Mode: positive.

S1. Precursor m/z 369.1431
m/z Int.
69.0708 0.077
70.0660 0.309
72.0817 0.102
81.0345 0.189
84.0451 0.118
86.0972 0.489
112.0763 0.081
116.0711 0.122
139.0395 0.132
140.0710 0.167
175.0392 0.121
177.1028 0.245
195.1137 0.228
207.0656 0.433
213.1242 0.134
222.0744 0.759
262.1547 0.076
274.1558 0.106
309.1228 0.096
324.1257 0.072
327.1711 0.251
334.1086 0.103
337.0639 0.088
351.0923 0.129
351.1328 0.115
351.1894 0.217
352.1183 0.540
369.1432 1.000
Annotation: Candidate ion formulas, none certain: C18H22N2NaO5+ 0.08. Precursor loses NH3 to 352.1183, H2O + NH3 to 334.1086, C2H4O2 to 309.1228. Fragments with one fitting formula: 140.0710 C7H10NO2+, 139.0395 C7H7O3+, 116.0711 C5H10NO2+, 112.0763 C6H10NO+, 86.0972 C5H12N+, 84.0451 C4H6NO+, 70.0660 C4H8N+. Possible markers: 86.0972 (leucine or isoleucine immonium), 84.0451 (glutamate or glutamine fragment), 70.0660 (proline immonium). Observed at 9.2 min.

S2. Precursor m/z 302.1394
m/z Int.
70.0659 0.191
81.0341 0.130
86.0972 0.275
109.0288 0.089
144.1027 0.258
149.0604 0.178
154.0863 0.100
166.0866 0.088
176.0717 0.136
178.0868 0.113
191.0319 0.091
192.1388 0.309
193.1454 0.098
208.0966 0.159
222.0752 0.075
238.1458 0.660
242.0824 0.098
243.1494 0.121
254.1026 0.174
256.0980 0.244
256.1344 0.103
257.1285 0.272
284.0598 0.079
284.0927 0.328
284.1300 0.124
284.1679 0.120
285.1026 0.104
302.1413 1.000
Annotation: Ion formula probably C17H20NO4+. Another ion of the same compound would help confirm this. Observed at 9.2 min.

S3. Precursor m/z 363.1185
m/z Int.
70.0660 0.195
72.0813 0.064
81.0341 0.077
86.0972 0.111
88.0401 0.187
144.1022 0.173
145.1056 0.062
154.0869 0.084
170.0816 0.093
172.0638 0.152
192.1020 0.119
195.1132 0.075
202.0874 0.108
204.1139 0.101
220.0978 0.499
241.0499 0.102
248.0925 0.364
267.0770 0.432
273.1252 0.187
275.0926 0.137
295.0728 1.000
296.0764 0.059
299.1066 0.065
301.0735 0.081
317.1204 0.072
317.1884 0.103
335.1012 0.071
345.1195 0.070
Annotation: Ion formula probably C17H19N2O7+. (p = 0.63). Observed at 9.2 min.
Fragment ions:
70.0660 = C4H8N+
72.0813 = C4H10N+
81.0341 = C5H5O+
86.0972 = C5H12N+
88.0401 = C3H6NO2+
144.1022 = C7H14NO2+
154.0869 = C8H12NO2+
170.0816 = C8H12NO3+
172.0638 = C10H8N2O+•
192.1020 = C11H14NO2+
195.1132 = C10H15N2O2+
202.0874 = C12H12NO2+
220.0978 = C12H14NO3+
241.0499 = C14H9O4+
248.0925 = C13H14NO4+
267.0770 = C15H11N2O3+ loss of C2H8O4
273.1252 = C15H17N2O3+ loss of C2H2O4
275.0926 = C15H15O5+ loss of C2H4N2O2
295.0728 = C16H11N2O4+ loss of CH8O3

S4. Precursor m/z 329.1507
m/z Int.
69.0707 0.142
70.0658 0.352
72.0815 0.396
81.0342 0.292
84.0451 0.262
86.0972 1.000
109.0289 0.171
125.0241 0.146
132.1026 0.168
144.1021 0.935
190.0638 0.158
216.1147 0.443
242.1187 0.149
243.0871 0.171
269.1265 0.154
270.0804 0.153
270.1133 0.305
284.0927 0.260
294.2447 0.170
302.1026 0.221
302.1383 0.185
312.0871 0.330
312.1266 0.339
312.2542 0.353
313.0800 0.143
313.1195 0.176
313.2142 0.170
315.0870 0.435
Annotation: Precursor loses NH3 to 312.1266. Fragments with one fitting formula: 144.1021 C7H14NO2+, 132.1026 C6H14NO2+, 125.0241 C6H5O3+, 109.0289 C6H5O2+, 86.0972 C5H12N+, 84.0451 C4H6NO+, 81.0342 C5H5O+, 72.0815 C4H10N+, 70.0658 C4H8N+, 69.0707 C5H9+. Possible markers: 86.0972 (leucine or isoleucine immonium), 84.0451 (glutamate or glutamine fragment), 70.0658 (proline immonium). Observed at 9.2 min.

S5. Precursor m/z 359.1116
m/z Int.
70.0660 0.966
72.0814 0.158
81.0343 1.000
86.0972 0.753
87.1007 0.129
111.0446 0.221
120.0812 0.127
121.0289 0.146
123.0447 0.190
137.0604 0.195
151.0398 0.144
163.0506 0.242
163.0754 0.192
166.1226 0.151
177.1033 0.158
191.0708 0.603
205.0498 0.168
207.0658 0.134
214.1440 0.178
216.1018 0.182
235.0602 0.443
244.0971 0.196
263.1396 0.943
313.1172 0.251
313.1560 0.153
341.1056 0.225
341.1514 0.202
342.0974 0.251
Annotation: Fragments with one fitting formula: 137.0604 C8H9O2+, 123.0447 C7H7O2+, 120.0812 C8H10N+, 111.0446 C6H7O2+, 86.0972 C5H12N+, 81.0343 C5H5O+, 72.0814 C4H10N+, 70.0660 C4H8N+. Possible markers: 86.0972 (leucine or isoleucine immonium), 70.0660 (proline immonium). Observed at 9.2 min.

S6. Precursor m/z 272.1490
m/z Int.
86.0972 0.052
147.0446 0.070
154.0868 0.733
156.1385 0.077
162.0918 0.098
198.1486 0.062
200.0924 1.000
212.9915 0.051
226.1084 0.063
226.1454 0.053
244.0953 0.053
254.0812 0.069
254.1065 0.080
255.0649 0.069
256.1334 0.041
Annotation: C13H22NO5+; most likely C13H21NO5 as [M+H]+. No structure assigned. (p = 0.78). Observed at 9.2 min.
Fragment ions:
86.0972 = C5H12N+
147.0446 = C9H7O2+
154.0868 = C8H12NO2+
156.1385 = C9H18NO+
162.0918 = C10H12NO+
200.0924 = C9H14NO4+ loss of C4H8O
226.1084 = C11H16NO4+ loss of C2H6O
226.1454 = C12H20NO3+ loss of CH2O2

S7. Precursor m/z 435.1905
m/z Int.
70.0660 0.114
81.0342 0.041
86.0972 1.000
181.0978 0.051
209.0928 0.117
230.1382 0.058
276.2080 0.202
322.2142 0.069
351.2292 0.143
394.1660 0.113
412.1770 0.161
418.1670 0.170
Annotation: Ion formula probably C17H31N4O7S+. The call may need more than this one scan. (p = 0.52). Observed at 9.2 min.
Fragment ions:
70.0660 = C4H8N+
81.0342 = C5H5O+
86.0972 = C5H12N+
181.0978 = C9H13N2O2+
209.0928 = C10H13N2O3+
276.2080 = C16H26N3O+
394.1660 = C15H28N3O7S+ loss of C2H3N
418.1670 = C17H28N3O7S+ loss of NH3

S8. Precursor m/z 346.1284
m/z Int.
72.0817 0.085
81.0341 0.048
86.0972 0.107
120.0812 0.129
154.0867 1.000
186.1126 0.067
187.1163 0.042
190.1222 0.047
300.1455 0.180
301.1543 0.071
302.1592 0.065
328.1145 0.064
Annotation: C18H20NO6+; most likely C18H19NO6 as [M+H]+. No structure assigned. (p = 0.85). Observed at 9.2 min.
Fragment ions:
72.0817 = C4H10N+
81.0341 = C5H5O+
86.0972 = C5H12N+
120.0812 = C8H10N+
154.0867 = C8H12NO2+

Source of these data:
Source given for the study: cereal vinegar sediment (food)
Instrument: Q Exactive HF-X
Preparation in this study: 100 mg sediment extracted with 80% methanol containing 2-chlorophenylalanine, bead grinding, ultrasonication, centrifugation, 0.22 um filtration. Vanquish UHPLC, HSS T3 column, Q Exactive HF-X, positive mode, DDA HCD.
This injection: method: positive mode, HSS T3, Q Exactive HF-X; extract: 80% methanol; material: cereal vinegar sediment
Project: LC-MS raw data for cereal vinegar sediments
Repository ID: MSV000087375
